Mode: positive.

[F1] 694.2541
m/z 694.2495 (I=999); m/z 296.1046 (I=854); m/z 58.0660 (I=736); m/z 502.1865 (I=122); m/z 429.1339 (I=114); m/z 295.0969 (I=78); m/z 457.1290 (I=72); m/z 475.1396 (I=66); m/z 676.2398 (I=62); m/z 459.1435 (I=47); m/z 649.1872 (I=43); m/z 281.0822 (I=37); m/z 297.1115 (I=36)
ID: Ranked ion formulas (unconfirmed): C42H36N3O7+ 0.57. The first would be C42H35N3O7 as [M+H]+. If C42H36N3O7+: fragments: 502.1865 C29H28NO7+, 58.0660 C3H8N+. Elutes at 236 s.

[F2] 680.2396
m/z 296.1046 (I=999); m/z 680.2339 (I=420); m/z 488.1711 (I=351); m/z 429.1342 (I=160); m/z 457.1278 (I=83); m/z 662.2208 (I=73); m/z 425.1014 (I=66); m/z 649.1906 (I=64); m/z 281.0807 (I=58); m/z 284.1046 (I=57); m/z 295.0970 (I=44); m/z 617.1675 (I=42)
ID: Best ion formula, uncertain: C28H42NO18+. This ion alone may not settle the call. Elutes at 236 s.

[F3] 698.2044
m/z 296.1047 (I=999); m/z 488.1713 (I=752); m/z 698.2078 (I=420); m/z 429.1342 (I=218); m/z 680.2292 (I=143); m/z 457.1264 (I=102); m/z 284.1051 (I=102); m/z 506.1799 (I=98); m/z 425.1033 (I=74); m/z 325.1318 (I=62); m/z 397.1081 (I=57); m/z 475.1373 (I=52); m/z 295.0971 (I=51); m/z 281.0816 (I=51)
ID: Best ion formula, uncertain: C34H36NO15+. Elutes at 236 s.

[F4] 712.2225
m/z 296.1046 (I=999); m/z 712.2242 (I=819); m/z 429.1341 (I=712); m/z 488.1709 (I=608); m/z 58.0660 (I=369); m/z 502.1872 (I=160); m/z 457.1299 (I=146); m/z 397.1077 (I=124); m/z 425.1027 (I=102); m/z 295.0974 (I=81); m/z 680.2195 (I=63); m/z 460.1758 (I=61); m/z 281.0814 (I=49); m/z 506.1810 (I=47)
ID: Best ion formula, uncertain: C35H38NO15+. This ion alone may not settle the call. Elutes at 237 s.

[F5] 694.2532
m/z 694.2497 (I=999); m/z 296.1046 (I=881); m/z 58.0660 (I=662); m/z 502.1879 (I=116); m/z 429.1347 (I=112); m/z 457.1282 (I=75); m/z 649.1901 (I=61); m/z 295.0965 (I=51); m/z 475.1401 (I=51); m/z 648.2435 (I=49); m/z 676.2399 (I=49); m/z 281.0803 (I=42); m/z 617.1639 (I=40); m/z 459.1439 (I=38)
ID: Best ion formula, uncertain: C27H45NNaO18+. This ion alone may not settle the call. Elutes at 237 s.

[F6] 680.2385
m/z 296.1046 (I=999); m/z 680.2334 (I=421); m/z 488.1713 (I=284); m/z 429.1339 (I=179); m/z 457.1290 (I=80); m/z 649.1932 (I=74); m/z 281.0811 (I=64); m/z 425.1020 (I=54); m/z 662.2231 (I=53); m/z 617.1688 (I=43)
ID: Best ion formula, uncertain: C28H42NO18+. This ion alone may not settle the call. Elutes at 237 s.

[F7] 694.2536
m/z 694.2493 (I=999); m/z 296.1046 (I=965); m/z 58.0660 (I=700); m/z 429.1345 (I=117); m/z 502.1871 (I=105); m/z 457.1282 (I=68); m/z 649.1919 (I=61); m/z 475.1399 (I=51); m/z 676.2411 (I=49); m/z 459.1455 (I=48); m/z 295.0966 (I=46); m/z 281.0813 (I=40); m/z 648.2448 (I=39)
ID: Small ions: 58.0660 C3H8N+. Elutes at 238 s.

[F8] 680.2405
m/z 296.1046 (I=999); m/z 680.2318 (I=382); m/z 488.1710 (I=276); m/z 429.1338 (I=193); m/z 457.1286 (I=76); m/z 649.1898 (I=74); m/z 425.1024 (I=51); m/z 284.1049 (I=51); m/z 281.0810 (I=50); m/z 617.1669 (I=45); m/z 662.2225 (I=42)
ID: Best ion formula, uncertain: C28H42NO18+. This ion alone may not settle the call. Elutes at 239 s.

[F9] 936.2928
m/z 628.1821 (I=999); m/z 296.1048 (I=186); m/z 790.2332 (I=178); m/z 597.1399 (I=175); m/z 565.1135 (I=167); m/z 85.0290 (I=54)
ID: Neutral losses: C6H10O4 to 790.2332. Small ions: 85.0290 C4H5O2+. Elutes at 239 s.

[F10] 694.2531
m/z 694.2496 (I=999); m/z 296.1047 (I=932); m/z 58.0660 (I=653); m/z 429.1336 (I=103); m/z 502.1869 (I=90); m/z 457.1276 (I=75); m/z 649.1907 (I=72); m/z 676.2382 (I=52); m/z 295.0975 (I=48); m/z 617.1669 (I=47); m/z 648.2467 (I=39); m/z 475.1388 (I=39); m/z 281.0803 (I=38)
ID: Ranked ion formulas (unconfirmed): C36H40NO13+ 0.10. Small ions: 58.0660 C3H8N+. Elutes at 239 s.

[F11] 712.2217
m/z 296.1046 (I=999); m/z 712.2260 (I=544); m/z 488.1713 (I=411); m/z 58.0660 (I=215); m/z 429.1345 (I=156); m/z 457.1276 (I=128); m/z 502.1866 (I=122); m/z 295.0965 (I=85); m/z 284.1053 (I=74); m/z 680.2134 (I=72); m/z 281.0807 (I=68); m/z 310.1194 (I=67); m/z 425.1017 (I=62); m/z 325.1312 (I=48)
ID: Ranked ion formulas (unconfirmed): C35H38NO15+ 0.12. Small ions: 58.0660 C3H8N+. Elutes at 240 s.

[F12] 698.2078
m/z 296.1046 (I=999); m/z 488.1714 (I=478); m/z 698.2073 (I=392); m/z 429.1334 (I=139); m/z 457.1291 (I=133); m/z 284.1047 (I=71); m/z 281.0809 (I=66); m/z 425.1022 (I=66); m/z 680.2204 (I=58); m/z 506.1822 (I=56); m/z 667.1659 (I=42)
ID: Best ion formula, uncertain: C34H36NO15+. Elutes at 240 s.

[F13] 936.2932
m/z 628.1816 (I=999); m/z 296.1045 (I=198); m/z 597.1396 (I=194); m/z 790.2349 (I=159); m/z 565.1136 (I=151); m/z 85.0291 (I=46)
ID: Best ion formula, uncertain: C39H54NO25+. This ion alone may not settle the call. Elutes at 240 s.

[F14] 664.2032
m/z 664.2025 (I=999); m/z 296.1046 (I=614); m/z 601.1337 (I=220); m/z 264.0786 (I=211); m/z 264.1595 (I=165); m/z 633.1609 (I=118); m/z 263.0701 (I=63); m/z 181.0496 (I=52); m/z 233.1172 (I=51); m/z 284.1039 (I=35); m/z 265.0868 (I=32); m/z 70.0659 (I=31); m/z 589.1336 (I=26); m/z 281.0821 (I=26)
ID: Ranked ion formulas (unconfirmed): C34H34NO13+ 0.39. Neutral losses: CH5N to 633.1609. Small ions: 70.0659 C4H8N+. Elutes at 240 s.

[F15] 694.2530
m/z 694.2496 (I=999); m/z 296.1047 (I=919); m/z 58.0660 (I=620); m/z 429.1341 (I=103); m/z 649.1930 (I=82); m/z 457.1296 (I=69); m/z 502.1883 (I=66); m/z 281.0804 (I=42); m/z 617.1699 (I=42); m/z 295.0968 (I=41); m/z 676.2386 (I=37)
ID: Ranked ion formulas (unconfirmed): C36H40NO13+ 0.20. Small ions: 58.0660 C3H8N+. Elutes at 241 s.

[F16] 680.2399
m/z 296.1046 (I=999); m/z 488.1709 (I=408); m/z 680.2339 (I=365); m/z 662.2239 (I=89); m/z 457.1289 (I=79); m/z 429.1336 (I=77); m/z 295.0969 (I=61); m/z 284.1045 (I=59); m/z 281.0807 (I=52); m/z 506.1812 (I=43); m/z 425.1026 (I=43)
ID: Ranked ion formulas (unconfirmed): C41H34N3O7+ 0.12. Elutes at 241 s.

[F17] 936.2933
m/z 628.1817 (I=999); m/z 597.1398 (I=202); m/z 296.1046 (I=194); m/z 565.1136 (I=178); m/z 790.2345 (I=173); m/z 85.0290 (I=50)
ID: Best ion formula, uncertain: C39H54NO25+. This ion alone may not settle the call. Elutes at 241 s.

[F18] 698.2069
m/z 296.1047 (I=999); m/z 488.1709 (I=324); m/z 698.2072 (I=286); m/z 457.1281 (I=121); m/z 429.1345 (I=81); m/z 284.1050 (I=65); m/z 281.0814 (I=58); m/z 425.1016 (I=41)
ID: Assigned ions: 488.1709 C28H26NO7+, 457.1281 C27H21O7+, 429.1345 C26H21O6+, 281.0814 C17H13O4+. Best ion formula, uncertain: C34H36NO15+. Elutes at 241 s.

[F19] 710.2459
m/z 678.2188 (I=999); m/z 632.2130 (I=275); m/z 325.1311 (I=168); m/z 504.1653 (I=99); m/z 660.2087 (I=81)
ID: Ranked ion formulas (unconfirmed): C36H40NO14+ 0.22. Neutral losses: CH4O to 678.2188. Elutes at 242 s.

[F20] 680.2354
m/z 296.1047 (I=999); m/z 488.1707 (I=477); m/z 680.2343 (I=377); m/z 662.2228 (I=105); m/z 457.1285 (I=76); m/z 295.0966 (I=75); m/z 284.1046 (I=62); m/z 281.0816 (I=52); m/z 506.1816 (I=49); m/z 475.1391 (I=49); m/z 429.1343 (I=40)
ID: Ranked ion formulas (unconfirmed): C35H38NO13+ 0.67. The first would be C35H37NO13 as [M+H]+. Elutes at 242 s.

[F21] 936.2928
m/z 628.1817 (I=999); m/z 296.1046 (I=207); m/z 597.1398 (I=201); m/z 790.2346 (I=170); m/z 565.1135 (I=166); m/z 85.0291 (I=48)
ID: Best ion formula, uncertain: C39H54NO25+. This ion alone may not settle the call. Elutes at 243 s.

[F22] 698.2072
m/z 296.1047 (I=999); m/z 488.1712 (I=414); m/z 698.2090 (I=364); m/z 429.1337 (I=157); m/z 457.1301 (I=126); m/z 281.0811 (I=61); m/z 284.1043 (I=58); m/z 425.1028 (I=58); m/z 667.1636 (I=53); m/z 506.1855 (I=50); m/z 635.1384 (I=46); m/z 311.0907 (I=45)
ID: Best ion formula, uncertain: C34H36NO15+. Elutes at 243 s.

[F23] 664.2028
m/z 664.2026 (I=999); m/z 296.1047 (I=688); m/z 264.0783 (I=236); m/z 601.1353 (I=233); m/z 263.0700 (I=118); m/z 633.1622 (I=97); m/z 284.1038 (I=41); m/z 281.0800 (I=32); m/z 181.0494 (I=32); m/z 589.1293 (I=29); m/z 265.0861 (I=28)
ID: Ranked ion formulas (unconfirmed): C34H34NO13+ 0.48. Neutral losses: CH5N to 633.1622. Elutes at 243 s.

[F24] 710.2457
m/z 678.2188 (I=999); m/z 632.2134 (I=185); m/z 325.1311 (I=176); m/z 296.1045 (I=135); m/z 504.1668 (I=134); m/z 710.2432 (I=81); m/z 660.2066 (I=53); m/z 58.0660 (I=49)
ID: Ranked ion formulas (unconfirmed): C36H40NO14+ 0.42. Neutral losses: CH4O to 678.2188. Elutes at 243 s.

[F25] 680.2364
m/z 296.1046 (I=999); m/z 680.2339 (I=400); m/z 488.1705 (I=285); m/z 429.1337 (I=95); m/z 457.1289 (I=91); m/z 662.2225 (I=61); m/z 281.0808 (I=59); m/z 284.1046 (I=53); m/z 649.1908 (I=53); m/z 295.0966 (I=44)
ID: Ranked ion formulas (unconfirmed): C35H38NO13+ 0.40. Elutes at 244 s.

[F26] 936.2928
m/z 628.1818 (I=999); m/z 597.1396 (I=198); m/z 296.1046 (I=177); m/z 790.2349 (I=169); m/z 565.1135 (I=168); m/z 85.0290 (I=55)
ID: Neutral losses: C6H10O4 to 790.2349. Small ions: 85.0290 C4H5O2+. Elutes at 244 s.

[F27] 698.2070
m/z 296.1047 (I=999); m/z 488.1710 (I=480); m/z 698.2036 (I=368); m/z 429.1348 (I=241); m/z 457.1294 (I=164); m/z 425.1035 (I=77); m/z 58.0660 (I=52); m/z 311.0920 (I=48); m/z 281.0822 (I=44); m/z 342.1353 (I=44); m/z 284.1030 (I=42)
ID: Best ion formula, uncertain: C34H36NO15+. Elutes at 244 s.

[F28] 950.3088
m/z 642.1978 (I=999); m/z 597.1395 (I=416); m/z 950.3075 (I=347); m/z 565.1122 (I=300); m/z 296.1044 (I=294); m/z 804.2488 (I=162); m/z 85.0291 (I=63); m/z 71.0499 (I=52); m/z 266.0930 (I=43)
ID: Best ion formula, uncertain: C40H56NO25+. This ion alone may not settle the call. Elutes at 245 s.

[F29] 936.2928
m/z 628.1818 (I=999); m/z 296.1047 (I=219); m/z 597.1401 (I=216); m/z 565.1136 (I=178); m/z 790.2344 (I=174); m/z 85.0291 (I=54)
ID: Neutral losses: C6H10O4 to 790.2344. Small ions: 85.0291 C4H5O2+. Elutes at 245 s.

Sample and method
Species: Berberis aquifolium
Acquired on: Orbitrap Fusion
This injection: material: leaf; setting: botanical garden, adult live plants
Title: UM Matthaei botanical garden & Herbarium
